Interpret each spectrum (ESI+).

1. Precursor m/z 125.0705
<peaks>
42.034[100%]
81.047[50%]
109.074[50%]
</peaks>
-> Best ion formula, uncertain: C6H9N2O+. (p = 0.81) The spectrum may be mixed. Retention time: 390 s.
Peaks:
  42.034 C2H4N+
Ranked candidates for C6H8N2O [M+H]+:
  Cn1cnc(CC=O)c1 12%
  3-(1H-pyrazol-5-yl)prop-1-en-1-ol, OC=CCc1ccn[nH]1 4%
  other 84%

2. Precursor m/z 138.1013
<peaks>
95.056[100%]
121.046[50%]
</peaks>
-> Best ion formula, uncertain: C7H12N3+. This scan alone may not settle the call. Much of the strong signal is not assigned to this ion. Retention time: 390 s.

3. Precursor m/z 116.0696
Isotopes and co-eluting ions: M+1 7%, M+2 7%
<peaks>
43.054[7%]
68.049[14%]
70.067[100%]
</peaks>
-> Composition C5H10NO2+; not identified further. This scan alone may not settle the call. Retention time: 391 s.

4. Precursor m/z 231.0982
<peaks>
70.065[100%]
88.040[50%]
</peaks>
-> Best ion formula, uncertain: C9H15N2O5+. This scan alone may not settle the call. (p = 0.84) The spectrum may be mixed. Retention time: 392 s.
Peaks:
  88.040 C3H6NO2+
  70.065 C4H8N+
Ranked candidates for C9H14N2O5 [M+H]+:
  Aspartyl-proline, NC(CC(=O)O)C(=O)N1CCCC1C(=O)O 18%
  other 82%

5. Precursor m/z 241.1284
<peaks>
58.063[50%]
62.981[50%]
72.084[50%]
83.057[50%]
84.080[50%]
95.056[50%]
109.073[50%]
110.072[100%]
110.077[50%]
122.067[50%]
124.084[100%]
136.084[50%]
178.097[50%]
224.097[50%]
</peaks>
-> Best ion formula, uncertain: C10H17N4O3+. Retention time: 392 s.

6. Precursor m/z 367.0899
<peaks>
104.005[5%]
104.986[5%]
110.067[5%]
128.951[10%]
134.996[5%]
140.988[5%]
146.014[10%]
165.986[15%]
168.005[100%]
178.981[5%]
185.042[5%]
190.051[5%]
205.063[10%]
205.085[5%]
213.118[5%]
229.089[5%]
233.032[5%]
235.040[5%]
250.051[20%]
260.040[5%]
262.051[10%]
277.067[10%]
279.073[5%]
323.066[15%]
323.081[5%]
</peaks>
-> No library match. Tentative formulas, best first: C17H14F3N2O4+ (95% of fragment height). Retention time: 393 s.

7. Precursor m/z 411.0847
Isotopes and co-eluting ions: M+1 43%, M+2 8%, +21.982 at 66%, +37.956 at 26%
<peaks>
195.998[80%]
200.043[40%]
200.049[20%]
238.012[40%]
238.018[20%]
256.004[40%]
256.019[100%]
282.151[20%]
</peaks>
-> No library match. Tentative formulas, best first: C17H19N2O8S+ (91% of fragment height). Retention time: 395 s.

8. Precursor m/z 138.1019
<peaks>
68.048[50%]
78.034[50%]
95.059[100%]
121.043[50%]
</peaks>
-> Best ion formula, uncertain: C7H12N3+. (p = 0.79). Retention time: 396 s.
Peaks:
  95.059 C5H7N2+
  78.034 C5H4N+

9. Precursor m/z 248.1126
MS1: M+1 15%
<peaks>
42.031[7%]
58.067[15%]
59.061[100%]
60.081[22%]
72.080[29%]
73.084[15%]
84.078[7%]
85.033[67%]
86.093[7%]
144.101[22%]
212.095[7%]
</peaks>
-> Composition C10H18NO6+; not identified further. This scan alone may not settle the call. Much of the strong signal is not assigned to this ion. Retention time: 396 s.

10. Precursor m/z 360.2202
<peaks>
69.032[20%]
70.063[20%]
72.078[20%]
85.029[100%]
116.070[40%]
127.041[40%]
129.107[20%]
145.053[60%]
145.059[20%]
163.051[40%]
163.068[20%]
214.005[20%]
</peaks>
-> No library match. No formula scored well. Low-mass fragments fit 145.059 C5H9N2O3+, 116.070 C5H10NO2+, 85.029 C4H5O2+. The spectrum may be mixed. Retention time: 398 s.

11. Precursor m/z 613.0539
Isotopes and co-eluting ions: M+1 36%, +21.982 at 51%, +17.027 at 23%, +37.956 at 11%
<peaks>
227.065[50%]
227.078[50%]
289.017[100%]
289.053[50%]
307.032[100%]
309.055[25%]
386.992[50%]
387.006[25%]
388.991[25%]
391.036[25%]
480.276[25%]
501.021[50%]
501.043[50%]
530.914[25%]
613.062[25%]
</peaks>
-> Composition C18H23N4O16P2+; not identified further. Likely class: Pyrimidine nucleotides. This scan alone may not settle the call. (p = 0.96). Retention time: 398 s.
Peaks:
  613.062 precursor
  501.043 C13H19N4O13P2+
  227.065 C9H11N2O5+

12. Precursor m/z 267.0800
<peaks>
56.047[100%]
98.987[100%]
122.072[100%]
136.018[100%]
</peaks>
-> Best ion formula, uncertain: C9H17N2O5S+. The selected precursor is its M+2 isotope peak. (p = 0.52) The spectrum may be mixed. Retention time: 398 s.

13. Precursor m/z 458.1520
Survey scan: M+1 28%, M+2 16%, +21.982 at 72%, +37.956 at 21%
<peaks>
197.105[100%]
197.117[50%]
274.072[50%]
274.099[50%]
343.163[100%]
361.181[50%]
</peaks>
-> Best ion formula, uncertain: C17H29KN3O9+. This ion alone may not settle the call. (p = 0.71). Retention time: 399 s.
Peaks:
  343.163 C14H28KN2O5+
  274.072 C14H12NO5+
  197.117 C11H17O3+
  197.105 C8H18KN2O+

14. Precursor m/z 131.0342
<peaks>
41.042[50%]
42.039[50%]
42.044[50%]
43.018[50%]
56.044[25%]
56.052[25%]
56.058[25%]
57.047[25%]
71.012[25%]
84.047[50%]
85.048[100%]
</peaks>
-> Best ion formula, uncertain: C5H7O4+. This ion alone may not settle the call. Much of the strong signal is not assigned to this ion. The spectrum may be mixed. Retention time: 400 s.

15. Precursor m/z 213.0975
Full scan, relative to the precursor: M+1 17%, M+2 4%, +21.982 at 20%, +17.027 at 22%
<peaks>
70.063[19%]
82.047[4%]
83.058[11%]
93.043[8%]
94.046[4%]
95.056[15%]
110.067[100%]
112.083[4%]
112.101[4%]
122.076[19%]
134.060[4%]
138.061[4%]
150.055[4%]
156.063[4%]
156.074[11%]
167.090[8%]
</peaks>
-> Composition C8H13N4O3+; not identified further. This scan alone may not settle the call. Much of the strong signal is not assigned to this ion. Retention time: 400 s.

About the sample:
Species: Homo sapiens
Mass spectrometer: ABI Sciex 6600 TripleTOF
Material: Cultured cells
Strain: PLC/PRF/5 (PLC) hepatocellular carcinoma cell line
Genotype: circLARP2 knockout
This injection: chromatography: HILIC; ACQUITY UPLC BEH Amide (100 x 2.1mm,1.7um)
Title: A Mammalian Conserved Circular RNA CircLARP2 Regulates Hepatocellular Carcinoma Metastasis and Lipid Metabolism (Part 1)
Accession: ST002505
